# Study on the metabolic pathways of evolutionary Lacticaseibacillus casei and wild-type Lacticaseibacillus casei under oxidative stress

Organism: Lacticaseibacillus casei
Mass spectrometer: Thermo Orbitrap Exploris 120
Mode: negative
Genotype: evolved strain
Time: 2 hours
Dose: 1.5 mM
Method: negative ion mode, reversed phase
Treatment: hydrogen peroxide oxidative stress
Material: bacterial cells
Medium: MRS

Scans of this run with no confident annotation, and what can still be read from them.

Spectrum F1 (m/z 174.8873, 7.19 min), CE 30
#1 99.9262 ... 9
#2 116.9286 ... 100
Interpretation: Reads as inorganic or metal-containing ion. This scan alone may not settle the call. Confidence 0.78.

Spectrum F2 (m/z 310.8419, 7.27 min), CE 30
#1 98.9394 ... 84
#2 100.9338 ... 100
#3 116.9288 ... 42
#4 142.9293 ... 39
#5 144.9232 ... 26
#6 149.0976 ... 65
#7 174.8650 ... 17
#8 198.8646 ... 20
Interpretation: Reads as inorganic or metal-containing ion. Confidence 0.80.

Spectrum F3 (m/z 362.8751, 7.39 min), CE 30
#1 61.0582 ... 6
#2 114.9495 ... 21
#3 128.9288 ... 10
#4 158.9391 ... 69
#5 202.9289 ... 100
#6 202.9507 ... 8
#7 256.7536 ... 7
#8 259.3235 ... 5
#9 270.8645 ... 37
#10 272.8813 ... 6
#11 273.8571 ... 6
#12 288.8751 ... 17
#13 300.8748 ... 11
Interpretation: Reads as inorganic or metal-containing ion. Confidence 0.80.

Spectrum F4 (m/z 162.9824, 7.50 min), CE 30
#1 91.0551 ... 7
#2 116.9209 ... 10
#3 118.9927 ... 100 (C2F5- loss of CO2)
#4 119.0508 ... 5
#5 119.9076 ... 24
#6 127.8701 ... 6
#7 162.9828 ... 4 (C3F5O2- (precursor))
Interpretation: [M-H]- of C3HF5O2, probably PFPrA, O=C(O)C(F)(F)C(F)(F)F. Confidence 0.89.
Candidates for C3HF5O2 [M-H]-, with the chance of each: PFPrA, O=C(O)C(F)(F)C(F)(F)F (0.89); something else (0.11)

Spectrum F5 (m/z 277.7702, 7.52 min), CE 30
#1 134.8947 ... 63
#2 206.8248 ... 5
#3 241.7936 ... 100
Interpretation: Reads as inorganic or metal-containing ion. Confidence 0.80.

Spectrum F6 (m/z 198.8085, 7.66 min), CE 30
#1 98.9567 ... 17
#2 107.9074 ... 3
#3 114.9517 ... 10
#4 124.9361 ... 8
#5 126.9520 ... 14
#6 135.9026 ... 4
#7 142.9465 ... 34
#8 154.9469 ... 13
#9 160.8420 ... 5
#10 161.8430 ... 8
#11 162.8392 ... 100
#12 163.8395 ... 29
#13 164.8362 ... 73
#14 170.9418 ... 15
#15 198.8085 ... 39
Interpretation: Reads as inorganic or metal-containing ion. Confidence 0.80. The spectrum may be mixed.
